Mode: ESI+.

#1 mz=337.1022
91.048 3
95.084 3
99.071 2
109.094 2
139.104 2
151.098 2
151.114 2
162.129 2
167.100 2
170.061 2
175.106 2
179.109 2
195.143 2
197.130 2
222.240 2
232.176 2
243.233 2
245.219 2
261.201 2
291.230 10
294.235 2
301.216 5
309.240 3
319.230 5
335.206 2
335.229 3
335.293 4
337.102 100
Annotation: Ion formula probably C18H18NaO5+. Another ion of the same compound would help confirm this. Observed at 410 s.

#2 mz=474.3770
88.056 4
113.027 7
124.129 4
125.098 14 C8H13O+
143.106 100 C8H15O2+
144.107 12
178.995 7
180.071 10
197.005 9
198.017 6
227.124 18
245.106 6
245.138 38 C12H21O5+
246.135 5 C11H20NO5+
285.244 13 C17H33O3+
291.231 5
300.275 5
315.146 4
325.144 4
327.149 9
371.183 5
383.203 9
454.389 5
455.338 10
471.286 6
471.350 12
472.256 5
472.347 10
Annotation: Ion formula probably C26H52NO6+. (p = 0.54). Observed at 433 s.

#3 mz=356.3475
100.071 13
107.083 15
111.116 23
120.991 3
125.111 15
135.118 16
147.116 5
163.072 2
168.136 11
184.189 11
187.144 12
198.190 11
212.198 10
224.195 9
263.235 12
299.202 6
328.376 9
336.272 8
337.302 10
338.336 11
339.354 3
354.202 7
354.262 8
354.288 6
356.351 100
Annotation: Ion formula probably C22H46NO2+. This scan alone may not settle the call. Observed at 507 s.

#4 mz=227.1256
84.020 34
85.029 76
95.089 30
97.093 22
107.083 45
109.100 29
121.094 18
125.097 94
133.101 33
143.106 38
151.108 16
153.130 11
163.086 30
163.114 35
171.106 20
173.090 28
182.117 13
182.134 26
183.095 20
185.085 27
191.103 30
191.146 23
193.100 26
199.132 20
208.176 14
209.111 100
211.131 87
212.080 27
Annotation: Neutral losses: CO to 199.132. No formula scored well. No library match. Observed at 333 s.

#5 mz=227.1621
93.068 9
95.087 9 C7H11+
99.044 9 C5H7O2+
99.083 13
109.103 17 C8H13+
121.066 8 C8H9O+
121.105 8
123.079 8 C8H11O+
126.100 7
127.097 10
127.112 23 C8H15O+
131.063 10
135.123 8
145.076 8
151.112 15 C10H15O+
153.128 8 C10H17O+
167.144 15 C11H19O+
173.098 15
176.091 7
186.197 8
191.140 15
192.142 8
193.106 9
209.059 7
209.110 8
209.154 100 C13H21O2+
210.161 11
227.162 36
Annotation: Ion formula probably C13H23O3+. (p = 0.80). Observed at 442 s.

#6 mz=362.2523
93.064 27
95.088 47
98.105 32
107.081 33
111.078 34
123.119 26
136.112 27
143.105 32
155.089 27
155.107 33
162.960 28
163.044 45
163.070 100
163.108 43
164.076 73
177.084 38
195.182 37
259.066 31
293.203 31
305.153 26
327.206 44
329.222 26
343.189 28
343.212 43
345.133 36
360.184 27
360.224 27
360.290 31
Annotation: Fragments with one fitting formula: 123.119 C9H15+. No formula scored well. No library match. Observed at 296 s.

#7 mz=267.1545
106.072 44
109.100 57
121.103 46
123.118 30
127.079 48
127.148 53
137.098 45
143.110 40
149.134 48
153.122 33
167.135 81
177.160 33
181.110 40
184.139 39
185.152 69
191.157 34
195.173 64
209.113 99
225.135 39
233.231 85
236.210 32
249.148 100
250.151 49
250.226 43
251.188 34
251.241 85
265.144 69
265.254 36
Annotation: Fragments with one fitting formula: 149.134 C11H17+, 127.148 C9H19+, 123.118 C9H15+, 121.103 C9H13+. No formula scored well. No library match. Observed at 445 s.

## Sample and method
Species: Homo sapiens
MS platform: maXis
Clinical group: deceased
Extract: 80% methanol
Method: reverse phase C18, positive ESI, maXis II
Treatment: decomposition of donor body outdoors
Material: skin swab
Dataset: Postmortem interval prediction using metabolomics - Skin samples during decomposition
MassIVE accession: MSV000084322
